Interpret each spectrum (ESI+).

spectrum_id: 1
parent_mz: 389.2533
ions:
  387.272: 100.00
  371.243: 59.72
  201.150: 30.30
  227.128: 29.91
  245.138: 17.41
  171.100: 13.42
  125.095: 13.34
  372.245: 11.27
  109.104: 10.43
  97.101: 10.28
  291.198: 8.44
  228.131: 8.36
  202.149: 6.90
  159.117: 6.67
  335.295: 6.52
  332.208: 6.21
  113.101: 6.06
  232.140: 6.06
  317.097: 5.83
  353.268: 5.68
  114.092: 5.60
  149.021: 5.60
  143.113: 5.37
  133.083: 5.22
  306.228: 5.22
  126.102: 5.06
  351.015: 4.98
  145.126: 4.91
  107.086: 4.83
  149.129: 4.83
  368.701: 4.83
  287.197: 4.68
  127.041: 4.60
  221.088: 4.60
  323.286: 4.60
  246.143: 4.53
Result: Tentative composition C20H37O7+. A better scan would help confirm this. Elutes at 352 s.

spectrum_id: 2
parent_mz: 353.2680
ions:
  261.222: 100.00  # C18H29O+ loss of C3H8O3
  353.269: 50.54  # C21H37O4+ precursor
  262.224: 24.96
  107.070: 24.50  # C4H11O3+
  163.148: 19.60  # C12H19+
  93.070: 18.69  # C7H9+
  159.119: 18.69
  123.117: 18.23  # C9H15+
  137.134: 15.62
  173.132: 15.00  # C13H17+
  337.265: 14.55
  95.085: 13.64  # C7H11+
  185.136: 13.32
  141.131: 13.01
  81.071: 12.71  # C6H9+
  151.110: 12.71
  263.241: 12.10
  208.139: 11.33
  140.115: 11.18
  89.061: 11.03
  333.245: 11.03
  335.254: 10.87
  105.071: 10.41
  169.125: 9.95
  171.120: 9.95
  147.117: 9.80  # C11H15+
  207.147: 9.80
  241.816: 9.80
  247.134: 9.80
  107.087: 9.65
  294.244: 9.65
  187.151: 9.50
  221.127: 9.50
  253.108: 9.50
  309.241: 9.50  # C19H33O3+ loss of C2H4O
  220.179: 9.34
Result: Tentative composition C21H37O4+. Elutes at 353 s.

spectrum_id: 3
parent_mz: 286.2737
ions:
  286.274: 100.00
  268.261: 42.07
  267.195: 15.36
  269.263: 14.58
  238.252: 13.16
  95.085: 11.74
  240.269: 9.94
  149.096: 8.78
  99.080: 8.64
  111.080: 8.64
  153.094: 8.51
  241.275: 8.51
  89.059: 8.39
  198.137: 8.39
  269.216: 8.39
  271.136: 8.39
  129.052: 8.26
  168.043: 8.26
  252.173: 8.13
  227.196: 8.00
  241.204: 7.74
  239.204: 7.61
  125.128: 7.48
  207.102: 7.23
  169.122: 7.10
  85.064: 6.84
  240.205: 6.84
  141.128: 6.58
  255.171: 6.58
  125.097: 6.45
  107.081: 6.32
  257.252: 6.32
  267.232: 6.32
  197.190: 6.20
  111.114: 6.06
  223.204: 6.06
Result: Tentative composition C17H36NO2+. Elutes at 353 s.

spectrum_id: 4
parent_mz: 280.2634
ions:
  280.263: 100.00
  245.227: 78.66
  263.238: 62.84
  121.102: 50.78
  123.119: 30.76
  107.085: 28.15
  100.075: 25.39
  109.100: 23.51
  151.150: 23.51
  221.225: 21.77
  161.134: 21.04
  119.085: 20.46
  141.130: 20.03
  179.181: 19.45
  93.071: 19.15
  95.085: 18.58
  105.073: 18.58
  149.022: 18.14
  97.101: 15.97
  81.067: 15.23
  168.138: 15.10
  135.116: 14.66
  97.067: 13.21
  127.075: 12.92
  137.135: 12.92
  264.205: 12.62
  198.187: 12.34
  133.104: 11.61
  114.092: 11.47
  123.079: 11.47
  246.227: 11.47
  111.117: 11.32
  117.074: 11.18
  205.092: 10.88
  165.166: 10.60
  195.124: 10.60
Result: Likely the lipid FA 18:2 amide (C18H33NO, [M+H]+). Elutes at 358 s.

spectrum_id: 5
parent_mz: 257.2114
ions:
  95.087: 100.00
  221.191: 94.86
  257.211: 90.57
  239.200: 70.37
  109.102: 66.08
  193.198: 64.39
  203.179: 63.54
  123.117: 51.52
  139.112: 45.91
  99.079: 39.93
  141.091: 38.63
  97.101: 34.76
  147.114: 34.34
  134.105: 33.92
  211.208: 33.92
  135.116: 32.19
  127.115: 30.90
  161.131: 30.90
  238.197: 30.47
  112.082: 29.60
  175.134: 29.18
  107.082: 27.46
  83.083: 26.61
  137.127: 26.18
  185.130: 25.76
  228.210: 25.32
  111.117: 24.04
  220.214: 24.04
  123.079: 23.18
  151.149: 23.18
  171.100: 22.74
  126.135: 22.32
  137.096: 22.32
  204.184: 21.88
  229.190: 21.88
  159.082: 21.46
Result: Ion formula C15H29O3+; adduct and structure open. Elutes at 358 s.

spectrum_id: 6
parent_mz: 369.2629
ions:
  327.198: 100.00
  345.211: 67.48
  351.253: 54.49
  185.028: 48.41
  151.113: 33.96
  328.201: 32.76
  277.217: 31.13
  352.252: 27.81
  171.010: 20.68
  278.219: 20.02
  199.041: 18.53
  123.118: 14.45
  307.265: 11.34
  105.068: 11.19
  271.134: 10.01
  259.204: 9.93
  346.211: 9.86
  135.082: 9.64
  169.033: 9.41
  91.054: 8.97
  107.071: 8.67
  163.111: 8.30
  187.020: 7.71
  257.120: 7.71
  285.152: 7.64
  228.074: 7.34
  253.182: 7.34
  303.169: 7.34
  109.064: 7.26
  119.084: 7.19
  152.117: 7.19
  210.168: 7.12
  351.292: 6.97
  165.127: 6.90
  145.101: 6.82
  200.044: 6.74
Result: Tentative composition C21H37O5+. Much of the strong signal is not assigned to this ion. Elutes at 364 s.

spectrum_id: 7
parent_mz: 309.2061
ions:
  193.123: 100.00  # C12H17O2+
  291.196: 29.42  # C18H27O3+ loss of H2O
  293.210: 19.04
  275.202: 12.47
  194.126: 11.76
  151.115: 6.57
  179.105: 6.21
  247.205: 6.12  # C17H27O+ loss of CH2O3
  292.199: 5.50
  205.118: 5.18
  125.098: 5.14
  109.065: 4.78  # C7H9O+
  153.093: 4.69
  165.126: 4.56
  290.205: 4.43
  309.209: 4.43  # C18H29O4+ precursor
  195.126: 4.38
  141.090: 4.20
  265.262: 3.80
  163.113: 3.62
  207.133: 3.62
  93.069: 3.22
  95.049: 3.22
  175.096: 3.13
  86.066: 3.08
  307.325: 3.08
  135.123: 3.04
  157.099: 3.00
  121.060: 2.95
  133.064: 2.95
  143.067: 2.95
  145.086: 2.95
  218.204: 2.95
  235.202: 2.95
  81.067: 2.91
  123.080: 2.91
Result: Ion formula C18H29O4+; adduct and structure open. A better scan would help confirm this. Elutes at 366 s.

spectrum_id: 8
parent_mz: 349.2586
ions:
  163.097: 100.00  # C7H15O4+
  103.039: 60.84  # C4H7O3+
  147.102: 40.89  # C7H15O3+
  89.060: 40.26  # C4H9O2+
  229.219: 38.82
  349.255: 37.23  # C18H37O6+ precursor
  209.103: 34.99  # C8H17O6+
  335.279: 34.81
  191.091: 30.52  # C8H15O5+
  209.135: 27.64
  164.105: 20.92
  103.075: 19.81  # C5H11O2+
  303.251: 18.85  # C17H35O4+ loss of CH2O2
  291.253: 17.57  # C16H35O4+ loss of C2H2O2
  147.066: 17.41
  133.083: 16.93
  77.058: 15.98
  107.068: 15.01
  165.136: 14.22
  158.100: 12.94
  165.108: 12.62
  119.073: 11.98
  95.061: 11.82
  279.238: 11.82
  211.109: 11.66
  110.025: 11.50
  331.229: 11.34
  312.244: 10.86
  275.216: 10.71
  85.102: 10.54
  87.044: 10.54  # C4H7O2+
  187.077: 10.06
  294.227: 10.06
  104.041: 9.91
  193.124: 9.91
  195.125: 9.91
Result: C18H37O6+; most likely C18H36O6 as [M+H]+. No structure assigned. Elutes at 379 s.
Structure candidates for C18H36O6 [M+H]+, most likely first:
  Lauryl glucoside, CCCCCCCCCCCCOC1OC(CO)C(O)C(O)C1O 0.09
  CC(C)(C)CCOCCOCCOCCOCC(=O)OC(C)(C)C 0.07
  2-[2-[2-(2-decan-3-yloxyethoxy)ethoxy]ethoxy]acetic acid, CCCCCCCC(CC)OCCOCCOCCOCC(=O)O 0.07
  2-[2-[2-(2-decoxyethoxy)ethoxy]ethoxy]acetic acid, CCCCCCCCCCOCCOCCOCCOCC(=O)O 0.05
  tert-butyl 2-[2-[2-(2-hexoxyethoxy)ethoxy]ethoxy]acetate, CCCCCCOCCOCCOCCOCC(=O)OC(C)(C)C 0.05
  not listed 0.67

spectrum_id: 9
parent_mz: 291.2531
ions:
  151.097: 100.00  # C6H15O4+
  89.060: 55.27
  133.085: 47.12
  291.252: 41.80  # C16H35O4+ precursor
  85.100: 25.85
  107.070: 24.56  # C4H11O3+
  141.162: 17.24
  165.091: 13.46
  152.101: 12.28
  272.243: 9.33
  122.111: 8.97
  197.086: 8.50
  229.220: 8.50
  273.194: 8.50
  209.127: 8.38
  185.190: 8.26  # C12H25O+
  91.066: 8.15
  136.120: 8.15
  147.117: 8.15  # C11H15+
  155.105: 7.91
  238.231: 7.91
  230.235: 7.79
  90.067: 7.67
  125.097: 7.67  # C8H13O+
  87.044: 7.56  # C4H7O2+
  182.105: 7.32
  109.101: 7.20  # C8H13+
  275.164: 7.20
  275.141: 6.96
  94.065: 6.85
  284.183: 6.85
  161.097: 6.73
  86.104: 6.61
  179.109: 6.61
  81.069: 6.49
  99.119: 6.38
Result: C16H35O4+; most likely C16H34O4 as [M+H]+. No structure assigned. Elutes at 379 s.
Structure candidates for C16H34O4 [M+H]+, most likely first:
  2-[2-(2-decoxyethoxy)ethoxy]ethanol, CCCCCCCCCCOCCOCCOCCO 0.29
  2-[2-[2-(3-methylnonoxy)ethoxy]ethoxy]ethanol, CCCCCCC(C)CCOCCOCCOCCO 0.04
  2-[2-[2-(2-methylnonoxy)ethoxy]ethoxy]ethanol, CCCCCCCC(C)COCCOCCOCCO 0.03
  not listed 0.64

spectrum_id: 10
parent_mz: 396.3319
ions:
  379.305: 100.00  # C20H43O6+ loss of NH3
  380.309: 20.83
  89.059: 13.42  # C4H9O2+
  396.332: 13.21  # C20H46NO6+ precursor
  239.149: 12.94  # C10H23O6+
  279.195: 7.83
  133.102: 7.42  # C10H13+
  195.120: 7.28
  163.152: 7.08
  177.113: 7.08  # C8H17O4+
  133.087: 6.95  # C6H13O3+
  377.315: 6.87
  125.093: 6.60
  381.273: 6.60
  116.074: 6.13
  335.281: 6.06  # C18H39O5+ loss of C2H7NO
  161.132: 5.51  # C12H17+
  223.135: 5.45
  394.215: 5.45
  99.115: 5.38
  299.157: 5.31
  319.284: 5.17  # C18H39O4+ loss of C2H7NO2
  85.027: 5.11
  85.104: 5.11
  255.163: 5.04
  77.042: 4.97
  139.122: 4.97
  143.110: 4.97
  135.081: 4.90  # C9H11O+
  81.040: 4.63
  95.084: 4.63
  197.117: 4.63  # C11H17O3+
  278.156: 4.63
  379.385: 4.63
  103.039: 4.49  # C4H7O3+
  121.098: 4.49
Result: C20H46NO6+; most likely C20H42O6 as [M+NH4]+. No structure assigned. A better scan would help confirm this. Elutes at 381 s.
Structure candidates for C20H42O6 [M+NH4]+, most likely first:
  2-[2-[2-[2-(2-decoxyethoxy)ethoxy]ethoxy]ethoxy]ethanol, CCCCCCCCCCOCCOCCOCCOCCOCCO 0.31
  CC(C)CCCCCCCOCCOCCOCCOCCOCCO 0.10
  CCCCCCC(C)CCOCCOCCOCCOCCOCCO 0.05
  CCCCC(C)CCCCOCCOCCOCCOCCOCCO 0.05
  CCCCCCCC(C)COCCOCCOCCOCCOCCO 0.04
  not listed 0.45

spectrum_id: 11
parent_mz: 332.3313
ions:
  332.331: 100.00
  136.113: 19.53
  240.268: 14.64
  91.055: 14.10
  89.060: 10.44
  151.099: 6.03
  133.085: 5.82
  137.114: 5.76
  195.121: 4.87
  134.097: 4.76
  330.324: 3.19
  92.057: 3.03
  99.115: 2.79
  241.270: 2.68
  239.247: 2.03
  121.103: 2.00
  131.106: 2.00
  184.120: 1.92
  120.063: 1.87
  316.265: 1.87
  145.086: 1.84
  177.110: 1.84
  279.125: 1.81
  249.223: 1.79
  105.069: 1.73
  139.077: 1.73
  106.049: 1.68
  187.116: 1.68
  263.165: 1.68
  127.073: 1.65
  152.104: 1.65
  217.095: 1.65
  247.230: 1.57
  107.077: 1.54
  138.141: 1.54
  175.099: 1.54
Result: [M]+ of C23H42N; a weak lead is Benzyl-dimethyl-tetradecylammonium, CCCCCCCCCCCCCC[N+](C)(C)Cc1ccccc1 or something close to it. Elutes at 382 s.

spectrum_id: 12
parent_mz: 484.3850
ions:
  467.358: 100.00  # C24H51O8+ loss of NH3
  484.382: 75.44  # C24H54NO8+ precursor
  133.087: 34.69  # C6H13O3+
  89.060: 19.14  # C4H9O2+
  468.362: 18.69
  177.112: 16.52  # C8H17O4+
  95.089: 13.66
  233.157: 13.51
  273.243: 11.86
  245.141: 11.71
  229.214: 11.64
  107.086: 10.96  # C8H11+
  469.319: 10.81
  99.115: 10.44
  173.099: 9.69
  163.110: 9.16
  482.359: 8.78
  297.214: 8.33
  323.250: 8.18
  197.112: 8.11
  104.104: 7.96
  175.106: 7.96
  469.356: 7.66
  327.201: 7.51  # C14H31O8+
  423.327: 7.35
  197.134: 6.91
  114.092: 6.83
  224.173: 6.83
  395.263: 6.76
  155.097: 6.68
  170.791: 6.68
  265.218: 6.68  # C17H29O2+
  172.001: 6.53
  294.249: 6.53
  400.309: 6.38
  209.119: 6.30  # C12H17O3+
Result: Tentative composition C24H54NO8+. A better scan would help confirm this. Elutes at 382 s.
Structure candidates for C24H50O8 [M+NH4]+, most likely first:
  CCCCCCCCCCOCCOCCOCCOCCOCCOCCOCCO 0.24
  CCCCCCCCCCC(O)COCCOCCOCCOCCOCCOCCO 0.04
  not listed 0.72

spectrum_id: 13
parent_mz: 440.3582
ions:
  423.330: 100.00  # C22H47O7+ loss of NH3
  424.338: 39.48
  440.361: 34.28  # C22H50NO7+ precursor
  133.086: 27.25  # C6H13O3+
  177.111: 11.56  # C8H17O4+
  243.144: 11.15
  89.060: 10.57  # C4H9O2+
  117.092: 10.32  # C6H13O2+
  387.274: 10.32
  403.243: 10.08
  229.218: 9.25  # C14H29O2+
  283.180: 8.67
  205.129: 8.59
  257.249: 8.34
  325.219: 8.34
  402.260: 8.26
  149.097: 8.09  # C10H13O+
  425.344: 8.09
  421.328: 7.84
  147.123: 7.43
  124.085: 6.77
  117.054: 6.69  # C5H9O3+
  209.142: 6.60
  125.098: 6.52
  405.777: 6.52
  141.094: 6.44
  421.293: 6.44
  422.329: 6.44
  149.134: 6.27
  164.105: 6.19
  217.196: 6.11  # C16H25+
  379.304: 6.11  # C20H43O6+ loss of C2H7NO
  239.180: 6.03  # C18H23+
  305.193: 6.03
  155.105: 5.94
  161.096: 5.94  # C11H13O+
Result: [M+NH4]+ of C22H46O7; a weak lead is CCCCCCCCCCOCCOCCOCCOCCOCCOCCO or something close to it. A better scan would help confirm this. Elutes at 382 s.
Structure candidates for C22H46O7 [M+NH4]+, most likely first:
  CCCCCCCCCCOCCOCCOCCOCCOCCOCCO 0.52
  CC(C)CCCCCCCOCCOCCOCCOCCOCCOCCO 0.04
  not listed 0.44

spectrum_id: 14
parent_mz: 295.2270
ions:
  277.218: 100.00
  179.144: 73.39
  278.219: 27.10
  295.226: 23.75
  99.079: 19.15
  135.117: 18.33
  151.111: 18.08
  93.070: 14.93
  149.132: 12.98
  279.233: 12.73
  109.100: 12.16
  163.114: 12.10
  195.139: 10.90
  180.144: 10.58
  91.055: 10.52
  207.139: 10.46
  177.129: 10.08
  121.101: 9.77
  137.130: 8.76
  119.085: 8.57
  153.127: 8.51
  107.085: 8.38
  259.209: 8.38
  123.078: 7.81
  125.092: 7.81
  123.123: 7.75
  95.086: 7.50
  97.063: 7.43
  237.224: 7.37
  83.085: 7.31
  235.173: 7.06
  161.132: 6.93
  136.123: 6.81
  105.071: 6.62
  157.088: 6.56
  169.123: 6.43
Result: Tentatively the lipid FA 18:3;O (C18H30O3, [M+H]+). Elutes at 383 s.

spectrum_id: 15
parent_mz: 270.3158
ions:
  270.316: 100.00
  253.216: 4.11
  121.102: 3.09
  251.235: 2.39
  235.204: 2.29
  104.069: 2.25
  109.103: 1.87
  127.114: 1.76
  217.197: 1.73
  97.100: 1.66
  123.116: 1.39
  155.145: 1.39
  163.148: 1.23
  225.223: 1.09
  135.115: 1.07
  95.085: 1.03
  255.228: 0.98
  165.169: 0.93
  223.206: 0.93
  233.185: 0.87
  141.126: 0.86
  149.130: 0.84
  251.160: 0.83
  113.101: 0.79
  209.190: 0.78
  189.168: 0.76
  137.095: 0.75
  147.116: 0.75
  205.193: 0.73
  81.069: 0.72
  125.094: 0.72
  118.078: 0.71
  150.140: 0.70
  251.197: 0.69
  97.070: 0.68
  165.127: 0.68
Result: Tentative composition C18H40N+. Elutes at 383 s.

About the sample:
Listed for the study as a whole: Homo sapiens, environmental samples
Instrument: maXis
Preparation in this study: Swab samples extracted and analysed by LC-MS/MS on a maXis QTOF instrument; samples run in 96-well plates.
This injection: material: house floor surface
Title: Amazon skin and environmental samples
MassIVE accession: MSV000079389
